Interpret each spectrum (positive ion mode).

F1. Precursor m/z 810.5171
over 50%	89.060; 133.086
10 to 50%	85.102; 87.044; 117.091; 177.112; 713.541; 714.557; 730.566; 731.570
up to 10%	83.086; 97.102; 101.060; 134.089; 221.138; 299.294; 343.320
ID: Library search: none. No confident formula. Low-mass fragments fit 117.091 C6H13O2+, 97.102 C7H13+, 89.060 C4H9O2+, 87.044 C4H7O2+, 85.102 C6H13+. RT 6.4 min.

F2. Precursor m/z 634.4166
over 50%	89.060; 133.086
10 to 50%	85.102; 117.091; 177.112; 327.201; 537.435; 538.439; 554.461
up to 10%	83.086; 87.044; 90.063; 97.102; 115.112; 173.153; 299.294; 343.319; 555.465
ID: C29H64NO11S+; most likely C29H60O11S as [M+NH4]+. No structure assigned. Confidence 0.87. RT 6.4 min.
Annotated peaks: 537.435 C29H61O8+; 343.319 C21H43O3+; 327.201 C14H31O8+; 299.294 C19H39O2+; 177.112 C8H17O4+; 173.153 C10H21O2+; 117.091 C6H13O2+; 115.112 C7H15O+; 97.102 C7H13+; 89.060 C4H9O2+; 87.044 C4H7O2+; 85.102 C6H13+; 83.086 C6H11+
Structure candidates for C29H60O11S [M+NH4]+, most likely first: CCCCCCCCCCCCCCCOCCOCCOCCOCCOCCOCCOCCOS(=O)(=O)O (in silico) 0.15; something else 0.85

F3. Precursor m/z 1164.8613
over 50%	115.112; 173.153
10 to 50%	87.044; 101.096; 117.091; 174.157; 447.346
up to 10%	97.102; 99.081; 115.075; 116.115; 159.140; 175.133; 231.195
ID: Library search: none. No confident formula. Low-mass fragments fit 117.091 C6H13O2+, 115.112 C7H15O+, 115.075 C6H11O2+, 101.096 C6H13O+, 87.044 C4H7O2+. RT 6.4 min.

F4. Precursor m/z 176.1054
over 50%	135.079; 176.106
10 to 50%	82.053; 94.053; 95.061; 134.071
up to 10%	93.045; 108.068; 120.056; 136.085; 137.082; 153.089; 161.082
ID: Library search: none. No confident formula. Low-mass fragments fit 134.071 C7H8N3+. RT 6.4 min.

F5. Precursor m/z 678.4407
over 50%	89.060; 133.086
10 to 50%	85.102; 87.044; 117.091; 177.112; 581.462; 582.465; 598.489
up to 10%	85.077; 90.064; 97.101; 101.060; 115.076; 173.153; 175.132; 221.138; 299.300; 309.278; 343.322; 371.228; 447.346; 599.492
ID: C31H68NO12S+; most likely C31H64O12S as [M+NH4]+. No structure assigned. Confidence 0.77. RT 6.5 min.
Annotated peaks: 581.462 C31H65O9+; 371.228 C16H35O9+; 343.322 C21H43O3+; 309.278 C20H37O2+; 221.138 C10H21O5+; 177.112 C8H17O4+; 175.132 C9H19O3+; 173.153 C10H21O2+; 117.091 C6H13O2+; 115.076 C6H11O2+; 101.060 C5H9O2+; 97.101 C7H13+; 89.060 C4H9O2+; 87.044 C4H7O2+; 85.102 C6H13+
Structure candidates for C31H64O12S [M+NH4]+, most likely first: CCCCCCCCCCCCCCCOCCOCCOCCOCCOCCOCCOCCOCCOS(=O)(=O)O (in silico) 0.17; something else 0.83

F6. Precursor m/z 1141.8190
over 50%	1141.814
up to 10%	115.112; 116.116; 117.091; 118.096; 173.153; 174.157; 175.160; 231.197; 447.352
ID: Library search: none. No confident formula. Low-mass fragments fit 117.091 C6H13O2+, 115.112 C7H15O+. RT 6.4 min.

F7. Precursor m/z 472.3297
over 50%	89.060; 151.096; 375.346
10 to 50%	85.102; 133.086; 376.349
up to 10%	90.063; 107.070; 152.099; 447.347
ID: Tentatively 2-[2-(2-hexadecoxyethoxy)ethoxy]ethyl hydrogen sulfate, CCCCCCCCCCCCCCCCOCCOCCOCCOS(=O)(=O)O or a related isomer (C22H46O7S, [M+NH4]+). Likely class: Organic sulfuric acids and derivatives. Confidence 0.65. RT 6.5 min.
Annotated peaks: 375.346 C22H47O4+; 151.096 C6H15O4+; 107.070 C4H11O3+; 89.060 C4H9O2+; 85.102 C6H13+
Structure candidates for C22H46O7S [M+NH4]+, most likely first: 2-[2-(2-hexadecoxyethoxy)ethoxy]ethyl hydrogen sulfate, CCCCCCCCCCCCCCCCOCCOCCOCCOS(=O)(=O)O 0.65; something else 0.35

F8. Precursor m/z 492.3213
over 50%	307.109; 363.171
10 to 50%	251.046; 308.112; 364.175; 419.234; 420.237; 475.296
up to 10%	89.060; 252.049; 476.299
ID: [M+NH4]+ of C28H43O4P; best candidate, uncertain: bis(2,4-ditert-butylphenyl) hydrogen phosphate, CC(C)(C)c1ccc(OP(=O)(O)Oc2ccc(C(C)(C)C)cc2C(C)(C)C)c(C(C)(C)C)c1. Likely class: Organic phosphoric acids and derivatives. Confidence 0.63. RT 6.5 min.
Annotated peaks: 475.296 C28H44O4P+; 419.234 C24H36O4P+; 363.171 C20H28O4P+; 307.109 C16H20O4P+; 251.046 C12H12O4P+
Structure candidates for C28H43O4P [M+NH4]+, most likely first: bis(2,4-ditert-butylphenyl) hydrogen phosphate, CC(C)(C)c1ccc(OP(=O)(O)Oc2ccc(C(C)(C)C)cc2C(C)(C)C)c(C(C)(C)C)c1 0.63; bis(2,6-ditert-butylphenyl) hydrogen phosphate, CC(C)(C)c1cccc(C(C)(C)C)c1OP(=O)(O)Oc1c(C(C)(C)C)cccc1C(C)(C)C 0.04; bis(3,5-ditert-butylphenyl) hydrogen phosphate, CC(C)(C)c1cc(OP(=O)(O)Oc2cc(C(C)(C)C)cc(C(C)(C)C)c2)cc(C(C)(C)C)c1 0.03; something else 0.30

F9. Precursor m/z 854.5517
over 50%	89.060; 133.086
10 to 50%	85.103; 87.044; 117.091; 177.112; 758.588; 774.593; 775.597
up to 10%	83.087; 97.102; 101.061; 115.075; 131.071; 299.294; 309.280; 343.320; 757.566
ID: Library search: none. No confident formula. Low-mass fragments fit 117.091 C6H13O2+, 97.102 C7H13+, 89.060 C4H9O2+, 87.044 C4H7O2+. RT 6.4 min.

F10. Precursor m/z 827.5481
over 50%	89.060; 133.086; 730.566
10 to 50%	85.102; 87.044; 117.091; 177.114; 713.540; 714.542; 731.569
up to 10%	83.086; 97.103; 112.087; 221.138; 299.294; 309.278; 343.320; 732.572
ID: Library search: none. No confident formula. Low-mass fragments fit 117.091 C6H13O2+, 89.060 C4H9O2+, 87.044 C4H7O2+, 85.102 C6H13+. RT 6.4 min.

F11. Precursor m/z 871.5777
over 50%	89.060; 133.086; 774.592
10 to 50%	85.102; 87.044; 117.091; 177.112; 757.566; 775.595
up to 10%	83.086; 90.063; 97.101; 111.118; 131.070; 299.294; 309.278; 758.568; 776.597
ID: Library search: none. No confident formula. Low-mass fragments fit 131.070 C6H11O3+, 117.091 C6H13O2+, 97.101 C7H13+, 89.060 C4H9O2+, 87.044 C4H7O2+, 85.102 C6H13+. RT 6.4 min.

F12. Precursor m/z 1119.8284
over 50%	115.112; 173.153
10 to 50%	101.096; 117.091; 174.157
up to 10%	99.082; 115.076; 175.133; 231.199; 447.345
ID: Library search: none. No confident formula. Low-mass fragments fit 117.091 C6H13O2+, 115.112 C7H15O+, 115.076 C6H11O2+, 101.096 C6H13O+. RT 6.4 min.

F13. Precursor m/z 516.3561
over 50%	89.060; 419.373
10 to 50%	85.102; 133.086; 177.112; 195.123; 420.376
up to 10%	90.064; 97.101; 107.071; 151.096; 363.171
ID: Tentatively CCCCCCCCCCCCCCCCOCCOCCOCCOCCOS(=O)(=O)O or a related isomer (C24H50O8S, [M+NH4]+). Likely class: Organic sulfuric acids and derivatives. Confidence 0.61. RT 6.5 min.
Annotated peaks: 419.373 C24H51O5+; 195.123 C8H19O5+; 177.112 C8H17O4+; 151.096 C6H15O4+; 107.071 C4H11O3+; 97.101 C7H13+; 89.060 C4H9O2+; 85.102 C6H13+
Structure candidates for C24H50O8S [M+NH4]+, most likely first: CCCCCCCCCCCCCCCCOCCOCCOCCOCCOS(=O)(=O)O 0.61; something else 0.39

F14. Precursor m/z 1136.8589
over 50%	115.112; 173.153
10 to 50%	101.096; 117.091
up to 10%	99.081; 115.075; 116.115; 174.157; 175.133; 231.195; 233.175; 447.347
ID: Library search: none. No confident formula. Low-mass fragments fit 117.091 C6H13O2+, 115.112 C7H15O+, 115.075 C6H11O2+, 101.096 C6H13O+. RT 6.5 min.

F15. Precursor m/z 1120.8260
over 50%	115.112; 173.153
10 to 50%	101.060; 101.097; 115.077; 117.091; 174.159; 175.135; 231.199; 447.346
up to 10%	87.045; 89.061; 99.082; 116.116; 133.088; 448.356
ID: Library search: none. No confident formula. Low-mass fragments fit 117.091 C6H13O2+, 115.112 C7H15O+, 101.060 C5H9O2+. RT 6.5 min.

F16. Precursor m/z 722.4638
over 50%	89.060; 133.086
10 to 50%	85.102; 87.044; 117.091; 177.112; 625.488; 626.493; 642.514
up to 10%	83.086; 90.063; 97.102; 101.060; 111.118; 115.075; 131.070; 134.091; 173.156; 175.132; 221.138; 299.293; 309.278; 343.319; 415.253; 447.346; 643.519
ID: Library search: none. No confident formula. Low-mass fragments fit 117.091 C6H13O2+, 115.075 C6H11O2+, 101.060 C5H9O2+, 97.102 C7H13+, 89.060 C4H9O2+, 87.044 C4H7O2+, 85.102 C6H13+. RT 6.5 min.

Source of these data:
Source given for the study: environmental samples
Instrument: Q Exactive
Preparation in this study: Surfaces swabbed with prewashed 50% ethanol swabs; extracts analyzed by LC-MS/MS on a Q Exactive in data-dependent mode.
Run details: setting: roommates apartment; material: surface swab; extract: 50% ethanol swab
Title: MS Human Habitat Group 4
MassIVE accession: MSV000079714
